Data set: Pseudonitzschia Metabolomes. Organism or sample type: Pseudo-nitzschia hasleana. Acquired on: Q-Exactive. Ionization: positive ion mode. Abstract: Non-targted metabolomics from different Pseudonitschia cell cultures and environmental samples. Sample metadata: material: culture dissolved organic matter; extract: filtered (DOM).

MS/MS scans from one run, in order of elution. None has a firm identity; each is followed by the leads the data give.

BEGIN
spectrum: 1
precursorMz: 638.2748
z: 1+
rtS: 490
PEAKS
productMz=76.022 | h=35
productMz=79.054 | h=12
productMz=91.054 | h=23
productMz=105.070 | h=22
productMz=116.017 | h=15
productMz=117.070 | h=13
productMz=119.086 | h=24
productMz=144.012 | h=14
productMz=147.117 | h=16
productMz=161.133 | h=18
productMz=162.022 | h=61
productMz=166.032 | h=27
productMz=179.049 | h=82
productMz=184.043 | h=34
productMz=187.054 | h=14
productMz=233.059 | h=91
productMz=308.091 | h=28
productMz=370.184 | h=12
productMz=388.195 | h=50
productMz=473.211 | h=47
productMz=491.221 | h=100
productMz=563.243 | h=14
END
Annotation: Likely formula C30H43N3O10S ([M+H]+, ion C30H44N3O10S+).
Peak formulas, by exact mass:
- 76.022 C2H6NS+
- 79.054 C6H7+
- 91.054 C7H7+
- 105.070 C8H9+
- 116.017 C4H6NOS+
- 117.070 C9H9+
- 119.086 C9H11+
- 144.012 C5H6NO2S+
- 147.117 C11H15+
- 161.133 C12H17+
- 162.022 C5H8NO3S+
- 166.032 C8H8NOS+
- 184.043 C8H10NO2S+
- 308.091 C10H18N3O6S+
- 370.184 C22H28NO2S+
- 388.195 C22H30NO3S+
- 473.211 C25H33N2O5S+ (loss of C5H11NO5)
- 491.221 C25H35N2O6S+ (loss of C5H9NO4)
- 563.243 C28H39N2O8S+ (loss of C2H5NO2)

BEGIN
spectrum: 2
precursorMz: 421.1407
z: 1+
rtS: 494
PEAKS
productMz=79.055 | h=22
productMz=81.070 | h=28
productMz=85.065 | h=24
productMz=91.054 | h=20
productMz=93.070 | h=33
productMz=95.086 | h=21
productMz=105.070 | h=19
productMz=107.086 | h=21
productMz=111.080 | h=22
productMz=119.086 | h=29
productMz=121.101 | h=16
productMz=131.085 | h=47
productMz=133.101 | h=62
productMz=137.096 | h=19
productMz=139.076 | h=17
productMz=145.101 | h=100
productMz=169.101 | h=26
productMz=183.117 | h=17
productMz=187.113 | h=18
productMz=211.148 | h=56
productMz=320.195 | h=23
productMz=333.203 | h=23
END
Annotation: By mass alone: 169.101 C13H13+, 145.101 C11H13+, 139.076 C8H11O2+, 133.101 C10H13+, 131.085 C10H11+, 121.101 C9H13+, 119.086 C9H11+, 111.080 C7H11O+, 107.086 C8H11+, 105.070 C8H9+, 95.086 C7H11+, 93.070 C7H9+, 91.054 C7H7+, 85.065 C5H9O+, 81.070 C6H9+, 79.055 C6H7+. Possible markers: 91.054 (benzyl or tropylium). Candidate ion formulas, none certain: C21H26O7P+ (score 0.20, explains 91%); C23H21N2O6+ (score 0.08, explains 91%).

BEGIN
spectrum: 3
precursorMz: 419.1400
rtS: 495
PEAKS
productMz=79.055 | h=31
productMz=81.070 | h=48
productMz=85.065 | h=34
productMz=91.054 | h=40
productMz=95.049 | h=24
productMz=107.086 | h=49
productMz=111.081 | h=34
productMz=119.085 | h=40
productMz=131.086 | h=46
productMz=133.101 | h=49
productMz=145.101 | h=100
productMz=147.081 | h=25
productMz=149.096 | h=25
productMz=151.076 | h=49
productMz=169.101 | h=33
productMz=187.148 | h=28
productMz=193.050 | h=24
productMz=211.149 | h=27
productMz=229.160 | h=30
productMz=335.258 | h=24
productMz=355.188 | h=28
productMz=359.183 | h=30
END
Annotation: By mass alone: 149.096 C10H13O+, 145.101 C11H13+, 133.101 C10H13+, 131.086 C10H11+, 119.085 C9H11+, 111.081 C7H11O+, 107.086 C8H11+, 95.049 C6H7O+, 91.054 C7H7+, 85.065 C5H9O+, 81.070 C6H9+, 79.055 C6H7+. Possible markers: 91.054 (benzyl or tropylium).

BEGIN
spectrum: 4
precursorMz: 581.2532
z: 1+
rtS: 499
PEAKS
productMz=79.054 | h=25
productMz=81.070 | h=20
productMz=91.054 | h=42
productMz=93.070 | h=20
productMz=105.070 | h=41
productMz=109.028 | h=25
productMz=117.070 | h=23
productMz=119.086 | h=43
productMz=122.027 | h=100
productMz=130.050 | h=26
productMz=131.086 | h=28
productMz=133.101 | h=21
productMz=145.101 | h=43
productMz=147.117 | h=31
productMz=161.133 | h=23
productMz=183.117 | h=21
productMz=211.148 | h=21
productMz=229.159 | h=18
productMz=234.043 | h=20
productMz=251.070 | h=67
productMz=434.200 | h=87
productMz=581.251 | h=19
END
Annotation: By mass alone: 161.133 C12H17+, 147.117 C11H15+, 145.101 C11H13+, 133.101 C10H13+, 131.086 C10H11+, 130.050 C5H8NO3+, 119.086 C9H11+, 117.070 C9H9+, 109.028 C6H5O2+, 105.070 C8H9+, 93.070 C7H9+, 91.054 C7H7+, 81.070 C6H9+, 79.054 C6H7+. Possible markers: 91.054 (benzyl or tropylium). Candidate ion formulas, none certain: C28H41N2O9S+ (score 0.27, explains 100%).

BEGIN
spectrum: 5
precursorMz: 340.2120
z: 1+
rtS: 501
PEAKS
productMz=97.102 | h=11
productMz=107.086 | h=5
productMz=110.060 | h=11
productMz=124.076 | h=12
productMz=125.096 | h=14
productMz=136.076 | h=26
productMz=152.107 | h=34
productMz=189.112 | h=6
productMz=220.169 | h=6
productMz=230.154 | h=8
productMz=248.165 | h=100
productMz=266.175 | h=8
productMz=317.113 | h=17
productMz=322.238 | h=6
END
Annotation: Ion formula probably C18H30NO5+.
Peak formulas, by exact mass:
- 97.102 C7H13+
- 107.086 C8H11+
- 110.060 C6H8NO+
- 124.076 C7H10NO+
- 125.096 C8H13O+
- 136.076 C8H10NO+
- 152.107 C9H14NO+ (loss of C9H16O4)
- 189.112 C9H17O4+ (loss of C9H13NO)
- 220.169 C14H22NO+ (loss of C4H8O4)
- 230.154 C15H20NO+ (loss of C3H10O4)
- 248.165 C15H22NO2+ (loss of C3H8O3)
- 266.175 C15H24NO3+ (loss of C3H6O2)

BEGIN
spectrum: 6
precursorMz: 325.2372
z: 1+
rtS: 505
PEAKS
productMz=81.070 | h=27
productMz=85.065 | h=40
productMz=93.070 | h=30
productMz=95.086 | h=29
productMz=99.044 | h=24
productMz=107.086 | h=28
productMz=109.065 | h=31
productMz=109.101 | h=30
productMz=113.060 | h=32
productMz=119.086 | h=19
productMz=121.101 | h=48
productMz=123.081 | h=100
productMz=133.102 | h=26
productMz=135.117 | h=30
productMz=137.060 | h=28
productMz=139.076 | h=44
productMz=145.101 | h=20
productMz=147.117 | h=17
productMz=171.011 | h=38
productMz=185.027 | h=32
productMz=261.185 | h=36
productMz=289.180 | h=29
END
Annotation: Ion formula probably C19H33O4+.
Peak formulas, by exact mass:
- 81.070 C6H9+
- 85.065 C5H9O+
- 93.070 C7H9+
- 95.086 C7H11+
- 99.044 C5H7O2+
- 107.086 C8H11+
- 109.065 C7H9O+
- 109.101 C8H13+
- 113.060 C6H9O2+
- 119.086 C9H11+
- 121.101 C9H13+
- 123.081 C8H11O+
- 133.102 C10H13+ (loss of C9H20O4)
- 135.117 C10H15+ (loss of C9H18O4)
- 137.060 C8H9O2+ (loss of C11H24O2)
- 139.076 C8H11O2+ (loss of C11H22O2)
- 145.101 C11H13+ (loss of C8H20O4)
- 147.117 C11H15+ (loss of C8H18O4)
- 261.185 C17H25O2+ (loss of C2H8O2)

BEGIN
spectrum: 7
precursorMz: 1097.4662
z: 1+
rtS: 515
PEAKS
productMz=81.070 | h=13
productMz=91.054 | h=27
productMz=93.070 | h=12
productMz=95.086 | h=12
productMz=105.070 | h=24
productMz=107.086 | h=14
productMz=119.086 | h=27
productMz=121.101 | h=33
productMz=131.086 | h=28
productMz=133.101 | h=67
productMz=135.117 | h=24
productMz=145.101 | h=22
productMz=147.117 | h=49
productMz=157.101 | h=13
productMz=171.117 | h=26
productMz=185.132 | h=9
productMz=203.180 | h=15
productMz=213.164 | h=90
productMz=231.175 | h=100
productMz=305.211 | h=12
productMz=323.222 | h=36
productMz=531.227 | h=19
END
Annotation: Tentatively the lipid SQMG 16:4 (C25H40O11S, [2M+H]+). Another ion of the same compound would help confirm this.
Peak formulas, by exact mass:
- 81.070 C6H9+
- 91.054 C7H7+
- 93.070 C7H9+
- 95.086 C7H11+
- 105.070 C8H9+
- 107.086 C8H11+
- 119.086 C9H11+
- 121.101 C9H13+
- 131.086 C10H11+
- 133.101 C10H13+
- 135.117 C10H15+
- 145.101 C11H13+
- 147.117 C11H15+
- 157.101 C12H13+
- 171.117 C13H15+
- 185.132 C14H17+
- 203.180 C15H23+
- 213.164 C16H21+
- 231.175 C16H23O+
- 305.211 C19H29O3+
- 323.222 C19H31O4+

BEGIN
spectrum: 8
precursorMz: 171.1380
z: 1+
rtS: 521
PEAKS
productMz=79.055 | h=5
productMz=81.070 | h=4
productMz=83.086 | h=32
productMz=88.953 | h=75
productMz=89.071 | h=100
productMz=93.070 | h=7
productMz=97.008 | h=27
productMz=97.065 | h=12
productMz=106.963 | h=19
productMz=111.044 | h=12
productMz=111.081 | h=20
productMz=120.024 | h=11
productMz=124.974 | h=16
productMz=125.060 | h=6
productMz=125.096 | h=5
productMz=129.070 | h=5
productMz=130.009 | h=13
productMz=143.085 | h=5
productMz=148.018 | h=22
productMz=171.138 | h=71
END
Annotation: Likely formula C10H18O2 ([M+H]+, ion C10H19O2+).

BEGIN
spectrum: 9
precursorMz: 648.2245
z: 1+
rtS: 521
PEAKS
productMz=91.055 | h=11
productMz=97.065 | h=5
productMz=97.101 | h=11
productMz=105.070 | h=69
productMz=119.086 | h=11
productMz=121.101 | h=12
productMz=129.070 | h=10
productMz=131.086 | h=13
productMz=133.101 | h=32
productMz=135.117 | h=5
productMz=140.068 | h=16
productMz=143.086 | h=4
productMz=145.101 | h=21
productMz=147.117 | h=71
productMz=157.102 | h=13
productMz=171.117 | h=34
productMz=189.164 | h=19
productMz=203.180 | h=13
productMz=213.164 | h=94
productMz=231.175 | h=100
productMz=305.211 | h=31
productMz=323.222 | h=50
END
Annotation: By mass alone: 171.117 C13H15+, 157.102 C12H13+, 147.117 C11H15+, 145.101 C11H13+, 135.117 C10H15+, 133.101 C10H13+, 131.086 C10H11+, 129.070 C10H9+, 121.101 C9H13+, 119.086 C9H11+, 105.070 C8H9+, 97.101 C7H13+, 91.055 C7H7+. Candidate ion formulas, none certain: C26H38N3O16+ (score 0.30, explains 96%).

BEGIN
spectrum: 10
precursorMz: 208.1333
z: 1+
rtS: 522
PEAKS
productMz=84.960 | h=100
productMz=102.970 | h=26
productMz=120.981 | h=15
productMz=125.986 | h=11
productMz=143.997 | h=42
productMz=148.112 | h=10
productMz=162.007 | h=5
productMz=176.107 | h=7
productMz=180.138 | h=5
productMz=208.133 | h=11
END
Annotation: Ion formula probably C12H18NO2+. Possibly formed in the source. Some main peaks are unassigned, so the spectrum may be mixed.

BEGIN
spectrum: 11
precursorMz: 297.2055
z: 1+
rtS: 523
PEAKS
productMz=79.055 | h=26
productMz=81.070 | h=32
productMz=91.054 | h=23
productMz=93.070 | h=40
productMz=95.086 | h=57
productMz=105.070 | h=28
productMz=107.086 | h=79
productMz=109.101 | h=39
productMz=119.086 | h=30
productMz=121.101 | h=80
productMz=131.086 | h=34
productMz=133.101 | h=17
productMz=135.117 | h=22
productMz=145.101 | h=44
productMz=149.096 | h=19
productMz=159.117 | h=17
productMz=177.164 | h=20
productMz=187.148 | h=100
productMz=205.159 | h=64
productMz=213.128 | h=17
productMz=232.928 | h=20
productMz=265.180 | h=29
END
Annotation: Likely formula C17H28O4 ([M+H]+, ion C17H29O4+).
Peak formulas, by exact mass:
- 79.055 C6H7+
- 81.070 C6H9+
- 91.054 C7H7+
- 93.070 C7H9+
- 95.086 C7H11+
- 105.070 C8H9+ (loss of C9H20O4)
- 107.086 C8H11+ (loss of C9H18O4)
- 109.101 C8H13+ (loss of C9H16O4)
- 119.086 C9H11+ (loss of C8H18O4)
- 121.101 C9H13+ (loss of C8H16O4)
- 131.086 C10H11+ (loss of C7H18O4)
- 133.101 C10H13+ (loss of C7H16O4)
- 135.117 C10H15+ (loss of C7H14O4)
- 145.101 C11H13+ (loss of C6H16O4)
- 149.096 C10H13O+ (loss of C7H16O3)
- 159.117 C12H15+ (loss of C5H14O4)
- 177.164 C13H21+ (loss of C4H8O4)
- 187.148 C14H19+ (loss of C3H10O4)
- 205.159 C14H21O+ (loss of C3H8O3)
- 213.128 C15H17O+ (loss of C2H12O3)
- 265.180 C16H25O3+ (loss of CH4O)

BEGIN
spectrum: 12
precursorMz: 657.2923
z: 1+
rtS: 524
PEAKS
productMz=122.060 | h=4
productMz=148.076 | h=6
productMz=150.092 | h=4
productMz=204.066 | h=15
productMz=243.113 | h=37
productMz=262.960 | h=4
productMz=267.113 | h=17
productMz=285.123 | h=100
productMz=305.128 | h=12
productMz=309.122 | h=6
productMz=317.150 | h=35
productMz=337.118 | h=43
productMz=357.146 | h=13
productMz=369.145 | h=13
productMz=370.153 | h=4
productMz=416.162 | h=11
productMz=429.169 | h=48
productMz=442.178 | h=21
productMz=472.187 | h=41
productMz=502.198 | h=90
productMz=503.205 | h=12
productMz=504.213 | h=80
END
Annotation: Ion formula probably C36H41N4O8+. Another ion of the same compound would help confirm this.
Peak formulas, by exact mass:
- 122.060 C7H8NO+
- 148.076 C9H10NO+
- 150.092 C9H12NO+
- 204.066 C11H10NO3+
- 243.113 C14H15N2O2+
- 267.113 C16H15N2O2+
- 285.123 C16H17N2O3+
- 305.128 C19H17N2O2+
- 317.150 C17H21N2O4+
- 337.118 C19H17N2O4+
- 357.146 C19H21N2O5+
- 369.145 C20H21N2O5+
- 416.162 C24H22N3O4+
- 472.187 C27H26N3O5+ (loss of C9H15NO3)
- 502.198 C28H28N3O6+ (loss of C8H13NO2)
- 504.213 C28H30N3O6+ (loss of C8H11NO2)

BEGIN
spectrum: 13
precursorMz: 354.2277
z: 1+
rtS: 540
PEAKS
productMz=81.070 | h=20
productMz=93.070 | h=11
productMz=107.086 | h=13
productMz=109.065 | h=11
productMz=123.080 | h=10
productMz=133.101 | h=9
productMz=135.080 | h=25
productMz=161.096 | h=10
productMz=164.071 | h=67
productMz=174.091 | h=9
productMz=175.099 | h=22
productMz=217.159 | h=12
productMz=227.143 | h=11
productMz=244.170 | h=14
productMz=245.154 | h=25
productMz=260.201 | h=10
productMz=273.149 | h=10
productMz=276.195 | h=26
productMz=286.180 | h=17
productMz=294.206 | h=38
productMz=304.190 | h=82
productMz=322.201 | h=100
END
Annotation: Likely formula C19H31NO5 ([M+H]+, ion C19H32NO5+).
Peak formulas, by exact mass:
- 81.070 C6H9+
- 93.070 C7H9+
- 107.086 C8H11+
- 109.065 C7H9O+
- 123.080 C8H11O+
- 133.101 C10H13+
- 135.080 C9H11O+
- 161.096 C11H13O+ (loss of C8H19NO4)
- 164.071 C9H10NO2+ (loss of C10H22O3)
- 174.091 C11H12NO+ (loss of C8H20O4)
- 175.099 C11H13NO+•
- 217.159 C15H21O+ (loss of C4H11NO4)
- 227.143 C16H19O+ (loss of C3H13NO4)
- 244.170 C16H22NO+ (loss of C3H10O4)
- 245.154 C16H21O2+ (loss of C3H11NO3)
- 260.201 C17H26NO+ (loss of C2H6O4)
- 273.149 C17H21O3+ (loss of C2H11NO2)
- 276.195 C17H26NO2+ (loss of C2H6O3)
- 286.180 C18H24NO2+ (loss of CH8O3)
- 294.206 C17H28NO3+ (loss of C2H4O2)
- 304.190 C18H26NO3+ (loss of CH6O2)
- 322.201 C18H28NO4+ (loss of CH4O)

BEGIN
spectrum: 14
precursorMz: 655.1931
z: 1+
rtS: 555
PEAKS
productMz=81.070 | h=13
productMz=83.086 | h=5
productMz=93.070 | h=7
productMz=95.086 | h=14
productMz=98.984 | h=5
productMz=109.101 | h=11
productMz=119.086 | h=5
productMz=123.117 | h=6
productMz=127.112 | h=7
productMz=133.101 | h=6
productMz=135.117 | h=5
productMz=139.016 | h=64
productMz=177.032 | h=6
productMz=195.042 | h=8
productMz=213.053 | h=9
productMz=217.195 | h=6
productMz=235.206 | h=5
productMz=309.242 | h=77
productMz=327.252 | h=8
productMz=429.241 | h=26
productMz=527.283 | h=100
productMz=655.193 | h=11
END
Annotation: By mass alone: 135.117 C10H15+, 133.101 C10H13+, 127.112 C8H15O+, 123.117 C9H15+, 109.101 C8H13+, 95.086 C7H11+, 93.070 C7H9+, 81.070 C6H9+.

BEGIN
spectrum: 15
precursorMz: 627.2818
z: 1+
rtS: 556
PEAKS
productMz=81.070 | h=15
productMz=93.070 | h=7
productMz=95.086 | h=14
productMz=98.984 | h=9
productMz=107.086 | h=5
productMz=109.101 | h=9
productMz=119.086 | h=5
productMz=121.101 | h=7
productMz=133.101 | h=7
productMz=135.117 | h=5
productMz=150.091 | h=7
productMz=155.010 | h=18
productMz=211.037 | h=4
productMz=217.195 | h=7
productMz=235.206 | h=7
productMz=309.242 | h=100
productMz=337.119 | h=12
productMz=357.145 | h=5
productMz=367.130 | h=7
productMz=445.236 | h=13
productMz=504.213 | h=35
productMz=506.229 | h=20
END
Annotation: Likely formula C35H38N4O7 ([M+H]+, ion C35H39N4O7+).

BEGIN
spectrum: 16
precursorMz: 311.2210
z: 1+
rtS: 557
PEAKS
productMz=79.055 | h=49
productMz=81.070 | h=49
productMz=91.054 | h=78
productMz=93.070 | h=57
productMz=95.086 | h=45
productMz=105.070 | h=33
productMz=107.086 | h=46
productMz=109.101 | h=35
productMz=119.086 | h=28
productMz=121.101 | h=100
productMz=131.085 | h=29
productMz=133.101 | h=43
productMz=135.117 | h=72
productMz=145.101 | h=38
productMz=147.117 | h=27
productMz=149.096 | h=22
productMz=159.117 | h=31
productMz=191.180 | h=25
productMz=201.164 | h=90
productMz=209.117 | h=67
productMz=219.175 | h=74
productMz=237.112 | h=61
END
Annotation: Tentatively the lipid MG 15:3 (C18H30O4, [M+H]+).
Peak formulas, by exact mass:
- 79.055 C6H7+
- 81.070 C6H9+
- 91.054 C7H7+
- 93.070 C7H9+
- 95.086 C7H11+
- 105.070 C8H9+
- 107.086 C8H11+
- 109.101 C8H13+
- 119.086 C9H11+ (loss of C9H20O4)
- 121.101 C9H13+ (loss of C9H18O4)
- 131.085 C10H11+ (loss of C8H20O4)
- 133.101 C10H13+ (loss of C8H18O4)
- 135.117 C10H15+ (loss of C8H16O4)
- 145.101 C11H13+ (loss of C7H18O4)
- 147.117 C11H15+ (loss of C7H16O4)
- 149.096 C10H13O+ (loss of C8H18O3)
- 159.117 C12H15+ (loss of C6H16O4)
- 191.180 C14H23+ (loss of C4H8O4)
- 201.164 C15H21+ (loss of C3H10O4)
- 209.117 C12H17O3+ (loss of C6H14O)
- 219.175 C15H23O+ (loss of C3H8O3)

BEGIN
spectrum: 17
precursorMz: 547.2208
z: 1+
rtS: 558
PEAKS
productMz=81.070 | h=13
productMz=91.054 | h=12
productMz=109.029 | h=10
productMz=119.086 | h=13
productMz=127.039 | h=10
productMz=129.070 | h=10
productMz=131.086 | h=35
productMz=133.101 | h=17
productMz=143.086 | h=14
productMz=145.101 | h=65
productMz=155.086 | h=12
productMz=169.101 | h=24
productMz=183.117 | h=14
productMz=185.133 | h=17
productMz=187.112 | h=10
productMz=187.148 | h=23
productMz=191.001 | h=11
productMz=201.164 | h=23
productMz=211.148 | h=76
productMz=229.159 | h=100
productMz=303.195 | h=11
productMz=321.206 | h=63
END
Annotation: Tentatively the lipid SQMG 16:5 (C25H38O11S, [M+H]+).
Peak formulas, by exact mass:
- 81.070 C6H9+
- 91.054 C7H7+
- 109.029 C6H5O2+
- 119.086 C9H11+
- 127.039 C6H7O3+
- 129.070 C10H9+
- 131.086 C10H11+
- 133.101 C10H13+
- 143.086 C11H11+
- 145.101 C11H13+
- 155.086 C12H11+
- 169.101 C13H13+
- 183.117 C14H15+
- 185.133 C14H17+
- 187.112 C13H15O+
- 187.148 C14H19+
- 191.001 C6H7O5S+
- 201.164 C15H21+
- 211.148 C16H19+
- 229.159 C16H21O+
- 303.195 C19H27O3+
- 321.206 C19H29O4+

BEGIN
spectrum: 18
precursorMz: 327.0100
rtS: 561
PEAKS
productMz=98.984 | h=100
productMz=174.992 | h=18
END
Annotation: Ion formula probably C9H19Cl3O4P+.
Chance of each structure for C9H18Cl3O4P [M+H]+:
- Tris(2-chloropropyl) phosphate, CC(Cl)COP(=O)(OCC(C)Cl)OCC(C)Cl, p=39%
- Tris(1-chloro-2-propyl)phosphate, CC(CCl)OP(=O)(OC(C)CCl)OC(C)CCl, p=17%
- bis(1-chloropropan-2-yl) 2-chloropropyl phosphate, CC(Cl)COP(=O)(OC(C)CCl)OC(C)CCl, p=6%
- 1-chloropropan-2-yl bis(2-chloropropyl) phosphate, CC(Cl)COP(=O)(OCC(C)Cl)OC(C)CCl, p=4%
- Tris(3-chloropropyl) phosphate, O=P(OCCCCl)(OCCCCl)OCCCCl, p=4%
- other, p=30%

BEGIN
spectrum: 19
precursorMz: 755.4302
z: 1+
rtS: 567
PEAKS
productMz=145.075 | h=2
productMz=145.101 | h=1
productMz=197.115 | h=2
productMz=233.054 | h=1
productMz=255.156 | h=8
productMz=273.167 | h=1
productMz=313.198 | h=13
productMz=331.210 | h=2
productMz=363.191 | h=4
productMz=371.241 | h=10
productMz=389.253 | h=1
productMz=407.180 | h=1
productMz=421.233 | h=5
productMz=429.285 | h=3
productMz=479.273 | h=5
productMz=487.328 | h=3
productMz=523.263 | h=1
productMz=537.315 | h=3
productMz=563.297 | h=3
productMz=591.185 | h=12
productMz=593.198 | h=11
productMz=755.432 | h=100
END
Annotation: By mass alone: 145.101 C11H13+.

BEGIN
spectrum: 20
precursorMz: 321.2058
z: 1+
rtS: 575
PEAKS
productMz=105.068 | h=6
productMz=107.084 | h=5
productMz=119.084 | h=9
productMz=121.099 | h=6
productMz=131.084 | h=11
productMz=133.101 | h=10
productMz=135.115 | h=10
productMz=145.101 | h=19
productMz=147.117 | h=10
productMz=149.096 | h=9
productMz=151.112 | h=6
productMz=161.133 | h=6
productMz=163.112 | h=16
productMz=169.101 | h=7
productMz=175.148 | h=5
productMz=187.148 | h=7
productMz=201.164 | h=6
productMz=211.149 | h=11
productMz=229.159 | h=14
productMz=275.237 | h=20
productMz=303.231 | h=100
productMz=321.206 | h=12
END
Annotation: Ion formula C19H29O4+; adduct and structure open. This scan alone may not settle the call. Some main peaks are unassigned, so the spectrum may be mixed.

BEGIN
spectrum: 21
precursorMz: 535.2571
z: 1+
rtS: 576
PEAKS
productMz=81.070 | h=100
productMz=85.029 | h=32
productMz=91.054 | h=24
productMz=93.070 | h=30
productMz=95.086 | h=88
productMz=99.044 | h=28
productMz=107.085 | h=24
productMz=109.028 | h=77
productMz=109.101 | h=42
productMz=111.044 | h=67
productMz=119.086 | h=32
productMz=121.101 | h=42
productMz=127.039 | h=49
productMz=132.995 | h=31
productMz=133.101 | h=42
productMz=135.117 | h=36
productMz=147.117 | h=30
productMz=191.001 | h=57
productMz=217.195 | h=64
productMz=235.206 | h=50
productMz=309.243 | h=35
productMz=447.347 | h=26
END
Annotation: By mass alone: 147.117 C11H15+, 135.117 C10H15+, 133.101 C10H13+, 127.039 C6H7O3+, 121.101 C9H13+, 119.086 C9H11+, 111.044 C6H7O2+, 109.101 C8H13+, 109.028 C6H5O2+, 107.085 C8H11+, 99.044 C5H7O2+, 95.086 C7H11+, 93.070 C7H9+, 91.054 C7H7+, 85.029 C4H5O2+, 81.070 C6H9+. Possible markers: 91.054 (benzyl or tropylium). Candidate ion formulas, none certain: C25H43O10S+ (score 0.15, explains 96%).

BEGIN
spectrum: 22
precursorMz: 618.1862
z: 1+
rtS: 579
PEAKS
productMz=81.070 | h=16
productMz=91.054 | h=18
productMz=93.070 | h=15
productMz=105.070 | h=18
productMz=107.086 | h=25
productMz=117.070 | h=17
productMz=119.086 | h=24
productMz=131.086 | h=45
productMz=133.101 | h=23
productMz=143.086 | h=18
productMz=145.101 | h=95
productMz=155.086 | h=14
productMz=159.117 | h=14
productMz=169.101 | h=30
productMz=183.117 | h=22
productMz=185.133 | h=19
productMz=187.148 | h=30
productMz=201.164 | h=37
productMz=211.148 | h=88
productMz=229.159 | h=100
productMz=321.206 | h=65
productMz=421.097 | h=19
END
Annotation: By mass alone: 169.101 C13H13+, 159.117 C12H15+, 155.086 C12H11+, 145.101 C11H13+, 143.086 C11H11+, 133.101 C10H13+, 131.086 C10H11+, 119.086 C9H11+, 117.070 C9H9+, 107.086 C8H11+, 105.070 C8H9+, 93.070 C7H9+, 91.054 C7H7+, 81.070 C6H9+. Possible markers: 91.054 (benzyl or tropylium). Candidate ion formulas, none certain: C22H36NO19+ (score 0.45, explains 100%).
